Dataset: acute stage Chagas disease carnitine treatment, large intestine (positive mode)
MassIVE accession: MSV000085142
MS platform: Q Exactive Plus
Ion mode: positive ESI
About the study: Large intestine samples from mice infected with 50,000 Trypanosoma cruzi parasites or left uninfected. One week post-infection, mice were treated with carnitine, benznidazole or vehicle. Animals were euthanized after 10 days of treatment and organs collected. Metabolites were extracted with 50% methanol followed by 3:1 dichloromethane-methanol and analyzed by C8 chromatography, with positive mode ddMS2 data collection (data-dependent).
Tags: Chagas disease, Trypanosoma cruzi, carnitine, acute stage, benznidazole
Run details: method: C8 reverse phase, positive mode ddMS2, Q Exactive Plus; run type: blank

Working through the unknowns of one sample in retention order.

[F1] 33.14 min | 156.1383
**++++ (above 60% of base peak)** 58.066 [C3H8N+ loss of C6H10O]
**+++ (25-60%)** 72.938
**++ (5-25%)** 73.938 83.049 [C5H7O+ loss of C4H11N] 90.948 113.964 114.066 114.965 156.138 [C9H18NO+ precursor]
**+ (below 5%)** 83.073 128.107 [C7H14NO+ loss of C2H4] 131.974
Result: [M+H]+ of C9H17NO, probably Triacetonamine, CC1(C)CC(=O)CC(C)(C)N1. Class: Piperidines. (p = 0.88).
Possible structures for C9H17NO [M+H]+ (probability): Triacetonamine, CC1(C)CC(=O)CC(C)(C)N1 (88%); other (12%)

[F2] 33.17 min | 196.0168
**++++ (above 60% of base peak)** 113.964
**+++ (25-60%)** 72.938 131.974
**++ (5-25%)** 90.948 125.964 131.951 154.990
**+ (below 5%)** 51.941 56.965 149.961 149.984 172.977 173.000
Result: Reads as inorganic or metal-containing ion. (p = 0.80)

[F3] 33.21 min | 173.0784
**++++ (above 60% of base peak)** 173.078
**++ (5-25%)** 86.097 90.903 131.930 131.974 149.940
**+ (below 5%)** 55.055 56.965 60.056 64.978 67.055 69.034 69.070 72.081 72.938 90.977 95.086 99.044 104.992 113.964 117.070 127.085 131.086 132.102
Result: Low-mass fragments fit 99.044 C5H7O2+. No formula scored well. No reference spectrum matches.

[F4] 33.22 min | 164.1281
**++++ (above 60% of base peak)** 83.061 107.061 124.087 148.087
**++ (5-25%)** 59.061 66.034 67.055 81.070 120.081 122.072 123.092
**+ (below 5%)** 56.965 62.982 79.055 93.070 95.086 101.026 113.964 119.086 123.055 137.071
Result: No formula scored well. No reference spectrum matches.

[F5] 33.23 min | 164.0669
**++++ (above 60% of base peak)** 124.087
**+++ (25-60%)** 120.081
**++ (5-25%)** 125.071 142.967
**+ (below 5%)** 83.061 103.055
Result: No formula scored well. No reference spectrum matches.

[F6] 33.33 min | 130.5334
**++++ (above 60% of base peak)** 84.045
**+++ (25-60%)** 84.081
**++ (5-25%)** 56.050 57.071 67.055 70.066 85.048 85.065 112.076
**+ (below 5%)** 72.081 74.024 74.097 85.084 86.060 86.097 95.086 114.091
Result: No formula scored well. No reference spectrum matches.

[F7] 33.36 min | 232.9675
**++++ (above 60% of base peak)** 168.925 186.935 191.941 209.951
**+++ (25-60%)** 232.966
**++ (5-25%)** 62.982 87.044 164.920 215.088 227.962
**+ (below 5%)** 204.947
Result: Reads as inorganic or metal-containing ion. (p = 0.80)

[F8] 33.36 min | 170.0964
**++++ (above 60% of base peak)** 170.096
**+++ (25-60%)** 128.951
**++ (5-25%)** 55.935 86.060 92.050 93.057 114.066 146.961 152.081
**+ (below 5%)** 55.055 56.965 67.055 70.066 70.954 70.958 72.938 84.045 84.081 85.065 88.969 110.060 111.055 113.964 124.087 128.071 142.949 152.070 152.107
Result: Ion formula C12H12N+; adduct and structure open.

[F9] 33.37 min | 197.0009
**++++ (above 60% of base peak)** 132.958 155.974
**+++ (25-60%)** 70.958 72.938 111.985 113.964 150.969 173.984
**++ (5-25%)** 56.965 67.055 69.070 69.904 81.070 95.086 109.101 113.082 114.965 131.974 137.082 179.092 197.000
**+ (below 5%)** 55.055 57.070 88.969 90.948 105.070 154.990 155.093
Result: Reads as inorganic or metal-containing ion. (p = 0.80)

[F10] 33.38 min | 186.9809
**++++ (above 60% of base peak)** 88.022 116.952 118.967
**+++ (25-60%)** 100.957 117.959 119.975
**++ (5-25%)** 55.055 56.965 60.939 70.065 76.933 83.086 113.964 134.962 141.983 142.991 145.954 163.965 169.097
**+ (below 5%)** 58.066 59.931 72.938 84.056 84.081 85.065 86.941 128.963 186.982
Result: Reads as inorganic or metal-containing ion. (p = 0.80)

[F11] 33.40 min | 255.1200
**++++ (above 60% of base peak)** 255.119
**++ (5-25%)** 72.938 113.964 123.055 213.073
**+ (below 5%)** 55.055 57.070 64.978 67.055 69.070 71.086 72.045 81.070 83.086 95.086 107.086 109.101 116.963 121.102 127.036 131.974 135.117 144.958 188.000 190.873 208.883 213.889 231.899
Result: Neutral losses: C3H6 to 213.073. Low-mass fragments fit 123.055 C6H7N2O+, 109.101 C8H13+, 95.086 C7H11+, 83.086 C6H11+, 81.070 C6H9+, 72.045 C3H6NO+, 71.086 C5H11+, 69.070 C5H9+, 67.055 C5H7+, 57.070 C4H9+. No formula scored well. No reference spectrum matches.

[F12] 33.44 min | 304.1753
**++++ (above 60% of base peak)** 113.060 [C6H9O2+]
**++ (5-25%)** 58.066 69.034 [C4H5O+] 91.054 [C7H7+] 215.127 [C11H19O4+ loss of C3H7NO2]
Result: [M+NH4]+ of C14H22O6, probably C=C(C)C(=O)OCCOCCOCCOC(=O)C(=C)C. Class: Carboxylic acids and derivatives. (p = 0.75).
Possible structures for C14H22O6 [M+NH4]+ (probability): C=C(C)C(=O)OCCOCCOCCOC(=O)C(=C)C (75%); other (25%)

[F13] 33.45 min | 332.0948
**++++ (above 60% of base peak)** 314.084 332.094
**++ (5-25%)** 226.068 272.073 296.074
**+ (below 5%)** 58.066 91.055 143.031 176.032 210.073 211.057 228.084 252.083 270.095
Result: Ion formula C11H19NNaO9+; adduct and structure open.

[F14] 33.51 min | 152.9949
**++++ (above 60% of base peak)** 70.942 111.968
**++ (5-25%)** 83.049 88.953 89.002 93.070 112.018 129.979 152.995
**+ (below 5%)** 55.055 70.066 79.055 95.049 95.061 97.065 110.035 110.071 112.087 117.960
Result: No formula scored well. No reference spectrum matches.

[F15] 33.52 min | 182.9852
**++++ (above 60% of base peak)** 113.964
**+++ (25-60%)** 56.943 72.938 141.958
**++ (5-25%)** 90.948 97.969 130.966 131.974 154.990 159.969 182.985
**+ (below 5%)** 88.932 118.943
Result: Reads as inorganic or metal-containing ion. (p = 0.80)

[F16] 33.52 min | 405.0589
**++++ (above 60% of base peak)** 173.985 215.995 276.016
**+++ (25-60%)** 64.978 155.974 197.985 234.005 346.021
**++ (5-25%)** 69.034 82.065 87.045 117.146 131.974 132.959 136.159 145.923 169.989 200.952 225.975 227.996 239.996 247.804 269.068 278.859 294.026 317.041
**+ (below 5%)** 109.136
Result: Neutral losses: C5H7NO3 to 276.016. Low-mass fragments fit 82.065 C5H8N+, 69.034 C4H5O+. No formula scored well. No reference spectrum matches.

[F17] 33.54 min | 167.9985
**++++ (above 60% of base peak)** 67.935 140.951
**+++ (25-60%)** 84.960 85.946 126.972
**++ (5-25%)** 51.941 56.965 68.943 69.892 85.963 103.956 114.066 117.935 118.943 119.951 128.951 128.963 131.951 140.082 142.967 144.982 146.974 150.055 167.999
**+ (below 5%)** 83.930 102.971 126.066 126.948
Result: Reads as inorganic or metal-containing ion. (p = 0.80)

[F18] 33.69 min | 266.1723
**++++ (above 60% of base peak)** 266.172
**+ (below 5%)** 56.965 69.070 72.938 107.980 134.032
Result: Ion formula C13H25NNaO3+; adduct and structure open. This ion alone may not settle the call.

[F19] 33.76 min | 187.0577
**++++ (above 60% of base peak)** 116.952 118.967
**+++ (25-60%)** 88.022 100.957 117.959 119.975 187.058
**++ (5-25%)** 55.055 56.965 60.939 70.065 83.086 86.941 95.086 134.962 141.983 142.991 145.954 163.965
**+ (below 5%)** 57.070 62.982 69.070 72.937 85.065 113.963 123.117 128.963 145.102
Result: No formula scored well. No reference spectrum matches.
